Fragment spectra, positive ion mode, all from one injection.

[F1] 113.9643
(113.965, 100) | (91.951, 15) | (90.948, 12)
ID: Probably not a sample metabolite as such: iron adduct ion, FeC2H4NO+. This scan alone may not settle the call. Estimated probability 0.94. RT = 4.6 min

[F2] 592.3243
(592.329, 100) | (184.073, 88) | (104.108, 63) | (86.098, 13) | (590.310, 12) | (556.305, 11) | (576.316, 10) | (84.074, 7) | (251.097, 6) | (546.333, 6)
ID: C28H51NO10P+; most likely C28H50NO10P as [M+H]+. No structure assigned. Estimated probability 0.81. RT = 4.6 min.
Possible structures for C28H50NO10P [M+H]+ (probability): 2-(prostaglandin H2)-glycero-3-phosphocholine, CCCCCC(O)C=CC1C2CC(OO2)C1CC=CCCCC(=O)OC(CO)COP(=O)([O-])OCC[N+](C)(C)C: 38% | 2-(prostaglandin E2)-glycero-3-phosphocholine, CCCCCC(O)C=CC1C(O)CC(=O)C1CC=CCCCC(=O)OC(CO)COP(=O)([O-])OCC[N+](C)(C)C: 37% | not listed: 25%
Peaks: 104.108: C5H14NO+ | 184.073: C5H15NO4P+ | 556.305: C28H47NO8P+ (loss of 2 H2O) | 592.329: C28H51NO10P+ precursor

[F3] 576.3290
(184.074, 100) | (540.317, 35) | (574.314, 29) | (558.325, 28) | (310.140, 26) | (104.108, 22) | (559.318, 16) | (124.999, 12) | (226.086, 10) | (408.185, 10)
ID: A weak lead: LPC 20:4;O2, C28H50NO9P, [M+H]+. Estimated probability 0.59. RT = 4.6 min.
Peaks: 104.108: C5H14NO+ | 184.074: C5H15NO4P+ | 558.325: C28H49NO8P+ (loss of H2O)

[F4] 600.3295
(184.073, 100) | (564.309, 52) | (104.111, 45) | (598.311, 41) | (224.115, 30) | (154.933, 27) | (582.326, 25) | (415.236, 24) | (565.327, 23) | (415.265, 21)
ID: Best ion formula, uncertain: C30H51NO9P+. Estimated probability 0.59. RT = 4.6 min.
Peaks: 184.073: C5H15NO4P+ | 224.115: C8H18NO6+ | 564.309: C30H47NO7P+ (loss of 2 H2O) | 582.326: C30H49NO8P+ (loss of H2O)

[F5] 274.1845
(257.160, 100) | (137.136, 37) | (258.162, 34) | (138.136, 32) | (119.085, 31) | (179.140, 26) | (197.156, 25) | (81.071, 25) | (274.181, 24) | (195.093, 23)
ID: Best ion formula, uncertain: C14H28NO2S+. This scan alone may not settle the call. RT = 4.7 min

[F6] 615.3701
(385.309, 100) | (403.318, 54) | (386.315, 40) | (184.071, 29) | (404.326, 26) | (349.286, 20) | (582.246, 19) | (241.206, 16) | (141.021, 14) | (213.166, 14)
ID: Best ion formula, uncertain: C32H55O11+. This scan alone may not settle the call. RT = 4.7 min

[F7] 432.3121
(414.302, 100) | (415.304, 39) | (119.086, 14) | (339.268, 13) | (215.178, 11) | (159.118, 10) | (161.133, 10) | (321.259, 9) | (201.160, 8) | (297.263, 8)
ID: [M+H-H2O]+ of C26H43NO5; probably glycodeoxycholic acid, CC(CCC(=O)NCC(=O)O)C1CCC2C3CCC4CC(O)CCC4(C)C3CC(O)C12C or a near isomer. Class: Steroids and steroid derivatives. Estimated probability 0.80. RT = 4.8 min.
Possible structures for C26H43NO5 [M+H-H2O]+ (probability): glycodeoxycholic acid, CC(CCC(=O)NCC(=O)O)C1CCC2C3CCC4CC(O)CCC4(C)C3CC(O)C12C: 8% | Glycohyodeoxycholic acid, CC(CCC(=O)NCC(=O)O)C1CCC2C3CC(O)C4CC(O)CCC4(C)C3CCC12C: 4% | not listed: 88%
Peaks: 119.086: C9H11+ | 159.118: C12H15+ | 161.133: C12H17+ | 321.259: C24H33+ | 339.268: C24H35O+ (loss of C2H7NO3) | 414.302: C26H40NO3+ (loss of H2O)

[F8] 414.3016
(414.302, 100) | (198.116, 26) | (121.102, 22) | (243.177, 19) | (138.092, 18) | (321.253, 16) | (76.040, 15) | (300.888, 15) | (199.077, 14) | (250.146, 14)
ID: The ion is C26H40NO3+. This scan alone may not settle the call. RT = 4.8 min

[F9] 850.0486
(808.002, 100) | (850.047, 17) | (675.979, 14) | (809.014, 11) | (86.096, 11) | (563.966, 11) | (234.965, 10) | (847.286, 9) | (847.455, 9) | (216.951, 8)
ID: Precursor loses C3H6 to 808.002. Low-mass fragments fit 86.096 C5H12N+. No confident formula. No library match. RT = 4.9 min

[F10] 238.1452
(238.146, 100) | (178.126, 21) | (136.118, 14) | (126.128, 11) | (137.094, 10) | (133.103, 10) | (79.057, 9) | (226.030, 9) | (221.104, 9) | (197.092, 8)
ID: The ion is C13H20NO3+. This scan alone may not settle the call. RT = 4.9 min

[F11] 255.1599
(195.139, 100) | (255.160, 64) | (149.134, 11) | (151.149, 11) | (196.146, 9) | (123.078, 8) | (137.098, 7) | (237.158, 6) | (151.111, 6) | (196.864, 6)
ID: C14H23O4+; most likely C14H22O4 as [M+H]+. No structure assigned. Estimated probability 0.74. RT = 5.0 min.
Peaks: 149.134: C11H17+ | 151.149: C11H19+ | 195.139: C12H19O2+ (loss of C2H4O2) | 255.160: C14H23O4+ precursor

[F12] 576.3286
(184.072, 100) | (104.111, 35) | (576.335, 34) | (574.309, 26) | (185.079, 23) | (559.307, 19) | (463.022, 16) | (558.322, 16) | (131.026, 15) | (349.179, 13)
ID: Best ion formula, uncertain: C28H51NO9P+. This scan alone may not settle the call. Estimated probability 0.88. RT = 5.1 min.
Peaks: 349.179: C16H30O6P+ | 558.322: C28H49NO8P+ (loss of H2O) | 559.307: C28H48O9P+ (loss of NH3) | 576.335: C28H51NO9P+ precursor

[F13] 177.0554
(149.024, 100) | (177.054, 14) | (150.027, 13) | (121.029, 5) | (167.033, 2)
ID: [M+H-H2O]+ of C10H10O4; probably Monoethyl phthalate, CCOC(=O)c1ccccc1C(=O)O or a near isomer. Estimated probability 0.75. RT = 5.2 min.
Possible structures for C10H10O4 [M+H-H2O]+ (probability): Monoethyl phthalate, CCOC(=O)c1ccccc1C(=O)O: 45% | not listed: 55%
Peaks: 121.029: C7H5O2+ (loss of C3H4O) | 149.024: C8H5O3+ (loss of C2H4) | 177.054: C10H9O3+ precursor

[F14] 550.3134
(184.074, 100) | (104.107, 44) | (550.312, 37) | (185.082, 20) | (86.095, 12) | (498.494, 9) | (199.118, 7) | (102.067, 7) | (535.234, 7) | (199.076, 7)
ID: A weak lead: PC 18:1;O2, C26H50NO10P, [M+H-H2O]+. Estimated probability 0.58. RT = 5.3 min.
Peaks: 104.107: C5H14NO+ | 184.074: C5H15NO4P+ | 185.082: C9H13O4+ | 199.076: C13H11O2+ | 550.312: C26H49NO9P+ precursor

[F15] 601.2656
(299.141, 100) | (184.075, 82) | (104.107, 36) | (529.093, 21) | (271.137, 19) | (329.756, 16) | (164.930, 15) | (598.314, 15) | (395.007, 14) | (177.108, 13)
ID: Low-mass fragments fit 104.107 C5H14NO+. Possible markers: 104.107 (choline). No confident formula. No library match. RT = 5.3 min

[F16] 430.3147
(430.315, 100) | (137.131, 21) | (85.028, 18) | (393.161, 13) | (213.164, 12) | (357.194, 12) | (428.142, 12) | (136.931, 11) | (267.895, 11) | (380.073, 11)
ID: Best ion formula, uncertain: C23H44NO6+. This scan alone may not settle the call. RT = 5.3 min

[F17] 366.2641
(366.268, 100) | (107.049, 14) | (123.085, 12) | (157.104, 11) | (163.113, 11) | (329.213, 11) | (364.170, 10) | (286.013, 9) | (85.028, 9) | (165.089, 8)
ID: Best ion formula, uncertain: C21H36NO4+. RT = 5.4 min

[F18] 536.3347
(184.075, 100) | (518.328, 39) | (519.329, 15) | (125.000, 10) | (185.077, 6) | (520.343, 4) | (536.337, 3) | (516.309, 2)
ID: C26H51NO8P+; most likely C26H50NO8P as [M+H]+. No structure assigned. Class: Glycerophospholipids. Estimated probability 0.79. RT = 5.4 min.
Peaks: 125.000: C2H6O4P+ | 184.075: C5H15NO4P+ | 518.328: C26H49NO7P+ (loss of H2O)

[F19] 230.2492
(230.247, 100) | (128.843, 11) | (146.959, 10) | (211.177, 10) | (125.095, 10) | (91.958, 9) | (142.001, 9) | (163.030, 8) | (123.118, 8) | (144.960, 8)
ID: Best ion formula, uncertain: C14H32NO+. This scan alone may not settle the call. RT = 5.4 min

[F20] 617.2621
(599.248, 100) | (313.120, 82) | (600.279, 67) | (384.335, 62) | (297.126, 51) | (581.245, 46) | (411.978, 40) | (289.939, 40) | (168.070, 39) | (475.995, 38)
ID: Best ion formula, uncertain: C33H37N4O8+. RT = 5.4 min

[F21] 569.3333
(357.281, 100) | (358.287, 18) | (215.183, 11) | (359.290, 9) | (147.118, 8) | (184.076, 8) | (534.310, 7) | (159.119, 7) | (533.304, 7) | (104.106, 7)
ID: C30H49O10+; most likely C30H48O10 as [M+H]+. No structure assigned. Class: Steroids and steroid derivatives. Estimated probability 0.83. RT = 5.4 min.
Possible structures for C30H48O10 [M+H]+ (probability): chenodeoxycholoyl-24-O-(beta-glucuronate), CC(CCC(=O)OC1OC(C(=O)O)C(O)C(O)C1O)C1CCC2C3C(O)CC4CC(O)CCC4(C)C3CCC12C: 5% | hyodeoxycholate 6-O-(beta-glucuronate), CC(CCC(=O)O)C1CCC2C3CC(OC4OC(C(=O)O)C(O)C(O)C4O)C4CC(O)CCC4(C)C3CCC12C: 4% | deoxycholoyl-24-O-(beta-glucuronate), CC(CCC(=O)OC1OC(C(=O)O)C(O)C(O)C1O)C1CCC2C3CCC4CC(O)CCC4(C)C3CC(O)C12C: 3% | not listed: 88%
Peaks: 147.118: C11H15+ | 357.281: C24H37O2+

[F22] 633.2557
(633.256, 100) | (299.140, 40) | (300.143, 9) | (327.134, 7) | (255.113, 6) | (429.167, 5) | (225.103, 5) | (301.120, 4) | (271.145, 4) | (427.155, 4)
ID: Best ion formula, uncertain: C33H37N4O9+. Estimated probability 0.66. RT = 5.5 min.
Peaks: 225.103: C14H13N2O+ | 255.113: C15H15N2O2+ | 271.145: C16H19N2O2+ | 299.140: C17H19N2O3+ | 301.120: C16H17N2O4+ | 633.256: C33H37N4O9+ precursor

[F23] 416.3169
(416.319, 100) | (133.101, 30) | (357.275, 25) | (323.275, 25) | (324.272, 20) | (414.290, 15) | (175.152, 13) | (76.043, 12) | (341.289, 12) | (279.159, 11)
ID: Tentatively Glycolithocholic acid, CC(CCC(=O)NCC(=O)O)C1CCC2C3CCC4CC(O)CCC4(C)C3CCC12C or a related isomer (C26H43NO4, [M+H-H2O]+). RT = 5.5 min

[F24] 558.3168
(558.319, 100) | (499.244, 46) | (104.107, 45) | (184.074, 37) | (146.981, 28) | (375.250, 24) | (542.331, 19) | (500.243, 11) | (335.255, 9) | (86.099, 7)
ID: Likely the lipid PC 18:1 (C26H50NO8P, [M+Na]+). Estimated probability 0.80. RT = 5.5 min.
Peaks: 104.107: C5H14NO+ | 146.981: C2H5NaO4P+ | 335.255: C19H36NaO3+ | 375.250: C21H36NaO4+ | 499.244: C23H41NaO8P+ (loss of C3H9N) | 500.243: C22H40NNaO8P+ (loss of C4H10) | 558.319: C26H50NNaO8P+ precursor

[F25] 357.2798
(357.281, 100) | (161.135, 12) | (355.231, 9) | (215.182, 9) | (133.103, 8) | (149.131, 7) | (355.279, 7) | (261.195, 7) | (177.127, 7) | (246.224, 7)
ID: Best ion formula, uncertain: C24H37O2+. RT = 5.5 min

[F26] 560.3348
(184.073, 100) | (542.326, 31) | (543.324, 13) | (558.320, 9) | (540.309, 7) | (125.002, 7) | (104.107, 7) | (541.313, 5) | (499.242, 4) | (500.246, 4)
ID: C28H51NO8P+; most likely C28H50NO8P as [M+H]+. No structure assigned. Class: Glycerophospholipids. Estimated probability 0.94. RT = 5.5 min.
Peaks: 104.107: C5H14NO+ | 125.002: C2H6O4P+ | 184.073: C5H15NO4P+ | 542.326: C28H49NO7P+ (loss of H2O)

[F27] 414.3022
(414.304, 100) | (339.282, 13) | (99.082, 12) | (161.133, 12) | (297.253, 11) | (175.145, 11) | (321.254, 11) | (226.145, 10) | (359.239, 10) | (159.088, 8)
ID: The ion is C26H40NO3+. This scan alone may not settle the call. RT = 5.5 min

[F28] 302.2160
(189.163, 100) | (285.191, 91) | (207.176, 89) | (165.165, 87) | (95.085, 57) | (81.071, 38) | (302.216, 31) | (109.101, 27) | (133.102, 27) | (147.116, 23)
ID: C16H32NO2S+; most likely C16H31NO2S as [M+H]+. No structure assigned. Estimated probability 0.70. RT = 5.6 min.
Peaks: 81.071: C6H9+ | 95.085: C7H11+ | 109.101: C8H13+ | 133.102: C10H13+ | 147.116: C11H15+ | 165.165: C12H21+ | 189.163: C14H21+ | 207.176: C14H23O+ (loss of C2H9NOS) | 285.191: C16H29O2S+ (loss of NH3) | 302.216: C16H32NO2S+ precursor

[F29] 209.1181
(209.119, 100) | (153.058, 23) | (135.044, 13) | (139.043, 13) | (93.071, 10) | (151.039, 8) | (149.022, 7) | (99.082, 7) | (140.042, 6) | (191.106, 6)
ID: C12H17O3+; most likely C12H16O3 as [M+H]+. No structure assigned. RT = 5.7 min

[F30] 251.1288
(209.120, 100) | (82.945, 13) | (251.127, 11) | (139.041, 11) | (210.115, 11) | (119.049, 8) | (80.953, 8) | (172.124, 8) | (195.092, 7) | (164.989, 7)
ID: Best ion formula, uncertain: C14H19O4+. Estimated probability 0.73. RT = 5.7 min.
Possible structures for C14H20O5 [M+H-H2O]+ (probability): CCCCCc1oc(CCC(=O)O)c(C(=O)O)c1C: 30% | not listed: 70%
Peaks: 119.049: C8H7O+ | 139.041: C7H7O3+ | 209.120: C12H17O3+ (loss of C2H2O) | 251.127: C14H19O4+ precursor

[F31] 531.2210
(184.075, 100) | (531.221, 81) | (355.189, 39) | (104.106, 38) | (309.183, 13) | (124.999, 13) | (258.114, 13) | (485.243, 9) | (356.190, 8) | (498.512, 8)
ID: Precursor loses C6H8O6 to 355.189. Low-mass fragments fit 104.106 C5H14NO+. Possible markers: 104.106 (choline). No confident formula. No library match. RT = 5.8 min

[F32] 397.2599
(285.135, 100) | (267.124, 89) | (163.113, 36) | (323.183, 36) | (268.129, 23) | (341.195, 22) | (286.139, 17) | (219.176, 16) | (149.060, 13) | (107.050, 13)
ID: [M+H]+ of C22H36O6, probably CC(C)(C)c1cc(CCC(=O)OCC(CO)(CO)CO)cc(C(C)(C)C)c1O. Class: Fatty Acyls. Estimated probability 0.75. RT = 5.9 min.
Possible structures for C22H36O6 [M+H]+ (probability): CC(C)(C)c1cc(CCC(=O)OCC(CO)(CO)CO)cc(C(C)(C)C)c1O: 75% | not listed: 25%
Peaks: 107.050: C7H7O+ hydroxybenzyl | 149.060: C9H9O2+ | 163.113: C11H15O+ | 219.176: C15H23O+ | 267.124: C14H19O5+ | 285.135: C14H21O6+ | 341.195: C18H29O6+ (loss of C4H8)

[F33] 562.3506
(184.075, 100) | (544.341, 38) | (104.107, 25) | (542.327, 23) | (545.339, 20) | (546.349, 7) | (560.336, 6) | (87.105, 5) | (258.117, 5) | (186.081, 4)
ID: Likely the lipid PC 20:2 (C28H52NO8P, [M+H]+). Estimated probability 0.75. RT = 6.0 min.
Peaks: 104.107: C5H14NO+ | 544.341: C28H51NO7P+ (loss of H2O)

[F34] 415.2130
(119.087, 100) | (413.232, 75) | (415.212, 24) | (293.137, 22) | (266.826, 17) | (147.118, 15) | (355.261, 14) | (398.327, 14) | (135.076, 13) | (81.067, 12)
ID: The ion is C24H31O6+. This scan alone may not settle the call. RT = 6.1 min

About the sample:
Organism: Homo sapiens
Instrument: maXis 4G
Preparation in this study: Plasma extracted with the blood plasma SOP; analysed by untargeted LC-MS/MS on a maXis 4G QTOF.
Clinical group: healthy
Material: blood plasma
Study: Nobel twin study blood plasma
